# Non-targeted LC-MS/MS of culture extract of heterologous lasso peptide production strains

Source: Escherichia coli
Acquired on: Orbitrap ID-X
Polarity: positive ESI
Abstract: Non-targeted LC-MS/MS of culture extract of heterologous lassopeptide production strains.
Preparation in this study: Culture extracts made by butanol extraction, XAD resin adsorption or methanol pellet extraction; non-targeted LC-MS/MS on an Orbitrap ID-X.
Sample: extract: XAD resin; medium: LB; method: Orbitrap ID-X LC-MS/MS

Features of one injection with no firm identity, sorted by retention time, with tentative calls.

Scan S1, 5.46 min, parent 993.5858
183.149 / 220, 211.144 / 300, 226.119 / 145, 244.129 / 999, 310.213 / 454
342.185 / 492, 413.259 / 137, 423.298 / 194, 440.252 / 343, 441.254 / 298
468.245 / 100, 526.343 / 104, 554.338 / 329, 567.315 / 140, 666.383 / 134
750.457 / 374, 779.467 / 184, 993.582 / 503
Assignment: Unknown.

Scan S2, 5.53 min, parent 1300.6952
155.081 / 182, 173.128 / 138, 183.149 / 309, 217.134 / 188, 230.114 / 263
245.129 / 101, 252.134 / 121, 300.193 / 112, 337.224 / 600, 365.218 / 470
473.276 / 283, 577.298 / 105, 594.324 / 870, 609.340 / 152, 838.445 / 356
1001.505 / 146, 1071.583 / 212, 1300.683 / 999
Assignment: Tentative composition C64H94N13O16+.
Annotated peaks: 155.081 C7H11N2O2+; 173.128 C8H17N2O2+; 183.149 C10H19N2O+; 217.134 C13H17N2O+; 230.114 C9H16N3O4+; 245.129 C14H17N2O2+; 252.134 C12H18N3O3+; 337.224 C17H29N4O3+; 1300.683 precursor

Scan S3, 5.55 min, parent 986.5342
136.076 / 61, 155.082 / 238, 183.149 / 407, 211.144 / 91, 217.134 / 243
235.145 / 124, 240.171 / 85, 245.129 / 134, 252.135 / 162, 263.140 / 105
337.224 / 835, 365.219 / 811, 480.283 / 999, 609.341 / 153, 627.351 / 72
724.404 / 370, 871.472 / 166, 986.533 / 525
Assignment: [M+H]+ of C51H71N9O11; a weak lead is CCC(C)C(NC(=O)C1CCCN1C(=O)CNC(=O)C1CCCN1C(=O)C(Cc1ccccc1)NC(=O)C1CCCN1C(=O)C(Cc1ccc(O)cc1)NC(=O)C(N)C(C)C)C(=O)N1CCCC1C(=O)O or something close to it. Class: Carboxylic acids and derivatives.
Annotated peaks: 136.076 C8H10NO+; 155.082 C7H11N2O2+; 183.149 C10H19N2O+; 211.144 C11H19N2O2+; 217.134 C13H17N2O+; 235.145 C13H19N2O2+; 240.171 C12H22N3O2+; 245.129 C14H17N2O2+; 252.135 C12H18N3O3+; 263.140 C14H19N2O3+; 337.224 C17H29N4O3+; 986.533 precursor

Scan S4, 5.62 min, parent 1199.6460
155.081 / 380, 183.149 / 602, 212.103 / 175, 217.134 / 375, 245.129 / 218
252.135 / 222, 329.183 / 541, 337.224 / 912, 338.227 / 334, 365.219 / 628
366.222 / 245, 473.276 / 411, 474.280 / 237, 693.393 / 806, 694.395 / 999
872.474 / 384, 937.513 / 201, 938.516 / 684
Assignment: Small ions: 155.081 C7H11N2O2+.

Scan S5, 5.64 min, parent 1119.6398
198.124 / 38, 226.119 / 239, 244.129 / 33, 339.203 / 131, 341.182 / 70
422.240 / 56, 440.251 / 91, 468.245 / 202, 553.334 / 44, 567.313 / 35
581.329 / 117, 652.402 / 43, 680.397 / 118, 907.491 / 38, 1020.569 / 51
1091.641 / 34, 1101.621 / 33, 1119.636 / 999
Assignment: Losses from the precursor: CO to 1091.641.

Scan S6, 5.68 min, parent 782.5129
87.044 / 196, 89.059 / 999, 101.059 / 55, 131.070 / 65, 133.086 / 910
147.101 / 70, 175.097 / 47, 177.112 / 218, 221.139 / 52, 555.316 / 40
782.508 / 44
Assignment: Tentative composition C35H76NO17+.
Annotated peaks: 87.044 C4H7O2+; 89.059 C4H9O2+; 101.059 C5H9O2+; 131.070 C6H11O3+; 133.086 C6H13O3+; 147.101 C7H15O3+; 175.097 C8H15O4+; 177.112 C8H17O4+; 221.139 C10H21O5+; 782.508 precursor

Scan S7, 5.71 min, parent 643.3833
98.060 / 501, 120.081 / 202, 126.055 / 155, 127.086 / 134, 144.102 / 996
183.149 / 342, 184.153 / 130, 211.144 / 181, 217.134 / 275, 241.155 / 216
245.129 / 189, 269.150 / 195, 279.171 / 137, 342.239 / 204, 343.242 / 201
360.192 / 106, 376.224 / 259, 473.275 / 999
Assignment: Ion C33H51N6O7+, likely [M+H]+ of C33H50N6O7; structure open. This scan alone may not settle the call.
Annotated peaks: 98.060 C5H8NO+; 120.081 C8H10N+; 126.055 C6H8NO2+; 127.086 C6H11N2O+; 144.102 C7H14NO2+; 183.149 C10H19N2O+; 211.144 C11H19N2O2+; 217.134 C13H17N2O+; 241.155 C12H21N2O3+; 245.129 C14H17N2O2+; 279.171 C15H23N2O3+; 342.239 C17H32N3O4+; 343.242 C26H31+; 360.192 C19H26N3O4+; 376.224 C20H30N3O4+; 473.275 C25H37N4O5+ (loss of C8H14N2O2)
Structure candidates for C33H50N6O7 [M+H]+, most likely first: CCC(C)C(NC(=O)C1CCCN1C(=O)C(Cc1ccccc1)NC(=O)C1CCCN1C(=O)CN)C(=O)NC(CC(C)C)C(=O)O, p=0.13; CCC(C)C(NC(=O)C(NC(=O)C1CCCN1C(=O)C(Cc1ccccc1)NC(=O)C1CCCN1C(=O)CN)C(C)CC)C(=O)O, p=0.07; other, p=0.80

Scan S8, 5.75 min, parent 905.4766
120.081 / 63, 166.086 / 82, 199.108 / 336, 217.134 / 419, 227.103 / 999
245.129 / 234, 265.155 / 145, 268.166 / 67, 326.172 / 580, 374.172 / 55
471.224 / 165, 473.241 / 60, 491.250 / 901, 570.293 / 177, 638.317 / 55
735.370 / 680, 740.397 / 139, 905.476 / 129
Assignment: [M+H]+ of C46H64N8O11; a weak lead is CC(NC(=O)C(N)C(C)C)C(=O)N1CCCC1C(=O)NC(Cc1ccccc1)C(=O)N1CCCC1C(=O)NC(CCC(=O)O)C(=O)NC(C(=O)NC(Cc1ccccc1)C(=O)O)C(C)C or something close to it. Class: Carboxylic acids and derivatives.
Annotated peaks: 120.081 C8H10N+; 166.086 C9H12NO2+; 199.108 C9H15N2O3+; 217.134 C13H17N2O+; 227.103 C10H15N2O4+; 245.129 C14H17N2O2+; 265.155 C14H21N2O3+; 268.166 C13H22N3O3+; 638.317 C33H44N5O8+; 740.397 C37H54N7O9+ (loss of C9H11NO2); 905.476 precursor
Structure candidates for C46H64N8O11 [M+H]+, most likely first: CC(NC(=O)C(N)C(C)C)C(=O)N1CCCC1C(=O)NC(Cc1ccccc1)C(=O)N1CCCC1C(=O)NC(CCC(=O)O)C(=O)NC(C(=O)NC(Cc1ccccc1)C(=O)O)C(C)C, p=0.24; other, p=0.76

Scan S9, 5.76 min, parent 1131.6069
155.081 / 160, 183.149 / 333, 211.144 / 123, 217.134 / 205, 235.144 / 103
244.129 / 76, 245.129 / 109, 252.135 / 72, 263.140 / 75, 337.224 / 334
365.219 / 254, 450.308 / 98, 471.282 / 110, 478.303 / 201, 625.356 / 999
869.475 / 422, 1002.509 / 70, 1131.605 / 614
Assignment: Small ions: 155.081 C7H11N2O2+.

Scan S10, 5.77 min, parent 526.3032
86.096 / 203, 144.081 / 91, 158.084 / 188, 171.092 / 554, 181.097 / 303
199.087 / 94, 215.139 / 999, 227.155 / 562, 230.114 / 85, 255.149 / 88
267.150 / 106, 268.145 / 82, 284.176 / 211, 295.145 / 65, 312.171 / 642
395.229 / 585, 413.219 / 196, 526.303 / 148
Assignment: Tentative composition C28H40N5O5+.
Annotated peaks: 86.096 C5H12N+; 144.081 C10H10N+; 158.084 C10H10N2+•; 171.092 C11H11N2+; 181.097 C9H13N2O2+; 199.087 C12H11N2O+; 215.139 C10H19N2O3+; 227.155 C15H19N2+; 230.114 C9H16N3O4+; 255.149 C16H19N2O+; 267.150 C17H19N2O+; 268.145 C16H18N3O+; 284.176 C17H22N3O+; 295.145 C18H19N2O2+; 312.171 C18H22N3O2+; 395.229 C19H31N4O5+ (loss of C9H9N); 413.219 C22H29N4O4+ (loss of C6H11NO); 526.303 precursor
Structure candidates for C28H39N5O5 [M+H]+, most likely first: CC(C)CC1NC(C(=O)NCC(=O)N2CCCC2C(=O)NC(C(=O)O)C(C)C)Cc2c[nH]c3cccc1c23 (in silico), p=0.11; other, p=0.89

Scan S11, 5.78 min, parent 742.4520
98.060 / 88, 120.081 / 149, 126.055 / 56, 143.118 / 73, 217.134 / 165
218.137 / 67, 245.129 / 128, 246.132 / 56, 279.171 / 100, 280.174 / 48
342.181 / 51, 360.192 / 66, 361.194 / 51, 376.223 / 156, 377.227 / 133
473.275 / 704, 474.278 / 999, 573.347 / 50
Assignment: Ion C38H60N7O8+, likely [M+H]+ of C38H59N7O8; structure open. This scan alone may not settle the call.
Annotated peaks: 98.060 C5H8NO+; 120.081 C8H10N+; 126.055 C6H8NO2+; 143.118 C7H15N2O+; 217.134 C13H17N2O+; 245.129 C14H17N2O2+; 279.171 C15H23N2O3+; 342.181 C19H24N3O3+; 361.194 C28H25+; 377.227 C29H29+; 473.275 C25H37N4O5+
Structure candidates for C38H59N7O8 [M+H]+, most likely first: CCC(C)C(NC(=O)C1CCCN1C(=O)C(Cc1ccccc1)NC(=O)C1CCCN1C(=O)CN)C(=O)NC(CC(C)C)C(=O)NC(C(=O)O)C(C)C, p=0.14; CCC(C)C(NC(=O)C(NC(=O)C1CCCN1C(=O)C(Cc1ccccc1)NC(=O)C1CCCN1C(=O)CN)C(C)CC)C(=O)NC(C(=O)O)C(C)C, p=0.14; other, p=0.72

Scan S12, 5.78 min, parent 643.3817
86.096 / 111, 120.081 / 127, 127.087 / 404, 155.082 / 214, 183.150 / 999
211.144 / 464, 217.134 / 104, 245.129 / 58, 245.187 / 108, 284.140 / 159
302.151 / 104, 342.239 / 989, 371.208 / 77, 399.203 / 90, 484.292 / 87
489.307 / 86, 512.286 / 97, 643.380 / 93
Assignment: [M+H]+ of C33H50N6O7; a weak lead is CCC(C)C(NC(=O)C1CCCN1C(=O)C(Cc1ccccc1)NC(=O)C1CCCN1C(=O)CN)C(=O)NC(CC(C)C)C(=O)O or something close to it. Class: Polypeptides.
Annotated peaks: 86.096 C5H12N+; 120.081 C8H10N+; 127.087 C6H11N2O+; 155.082 C7H11N2O2+; 183.150 C10H19N2O+; 211.144 C11H19N2O2+; 217.134 C13H17N2O+; 245.129 C14H17N2O2+; 245.187 C12H25N2O3+; 284.140 C16H18N3O2+; 302.151 C16H20N3O3+; 342.239 C17H32N3O4+; 371.208 C20H27N4O3+; 399.203 C21H27N4O4+; 484.292 C26H38N5O4+ (loss of C7H13NO3); 489.307 C26H41N4O5+ (loss of C7H10N2O2); 512.286 C27H38N5O5+ (loss of C6H13NO2); 643.380 precursor
Structure candidates for C33H50N6O7 [M+H]+, most likely first: CCC(C)C(NC(=O)C(NC(=O)C1CCCN1C(=O)C(Cc1ccccc1)NC(=O)C1CCCN1C(=O)CN)C(C)CC)C(=O)O, p=0.09; CCC(C)C(NC(=O)C1CCCN1C(=O)C(Cc1ccccc1)NC(=O)C1CCCN1C(=O)CN)C(=O)NC(CC(C)C)C(=O)O, p=0.03; other, p=0.88

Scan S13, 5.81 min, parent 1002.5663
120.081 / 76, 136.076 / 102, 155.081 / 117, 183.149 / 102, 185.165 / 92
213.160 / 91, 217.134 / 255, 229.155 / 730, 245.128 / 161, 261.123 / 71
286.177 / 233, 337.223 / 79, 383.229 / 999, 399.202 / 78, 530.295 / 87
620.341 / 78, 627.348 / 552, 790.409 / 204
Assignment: Ion C52H76N9O11+, likely [M+H]+ of C52H75N9O11; structure open.
Annotated peaks: 120.081 C8H10N+; 136.076 C8H10NO+; 155.081 C7H11N2O2+; 183.149 C10H19N2O+; 185.165 C10H21N2O+; 213.160 C11H21N2O2+; 217.134 C13H17N2O+; 229.155 C11H21N2O3+; 245.128 C14H17N2O2+; 261.123 C14H17N2O3+; 790.409 C36H56N9O11+

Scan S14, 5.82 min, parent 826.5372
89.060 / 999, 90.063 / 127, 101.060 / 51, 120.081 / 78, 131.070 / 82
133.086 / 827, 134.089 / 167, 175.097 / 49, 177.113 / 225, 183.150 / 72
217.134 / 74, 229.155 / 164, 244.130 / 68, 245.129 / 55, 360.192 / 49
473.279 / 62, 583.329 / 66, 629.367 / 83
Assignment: Ion C37H80NO18+, likely [M+NH4]+ of C37H76O18; structure open.
Annotated peaks: 89.060 C4H9O2+; 101.060 C5H9O2+; 131.070 C6H11O3+; 133.086 C6H13O3+; 175.097 C8H15O4+; 177.113 C8H17O4+
Structure candidates for C37H76O18 [M+NH4]+, most likely first: CCCOCCOCCOCCOCCOCCOCCOCCOCCOCCOCCOCCOCCOCCOCCOCCOCCOCCO, p=0.30; other, p=0.70

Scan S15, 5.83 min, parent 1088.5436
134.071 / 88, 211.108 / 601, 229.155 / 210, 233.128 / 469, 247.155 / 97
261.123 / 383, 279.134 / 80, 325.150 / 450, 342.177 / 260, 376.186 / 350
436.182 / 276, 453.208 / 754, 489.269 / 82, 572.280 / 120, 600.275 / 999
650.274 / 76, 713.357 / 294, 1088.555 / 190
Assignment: Tentative composition C53H74N11O14+.
Annotated peaks: 134.071 C7H8N3+; 211.108 C10H15N2O3+; 229.155 C11H21N2O3+; 233.128 C13H17N2O2+; 247.155 C13H19N4O+; 261.123 C14H17N2O3+; 279.134 C14H19N2O4+; 376.186 C19H26N3O5+
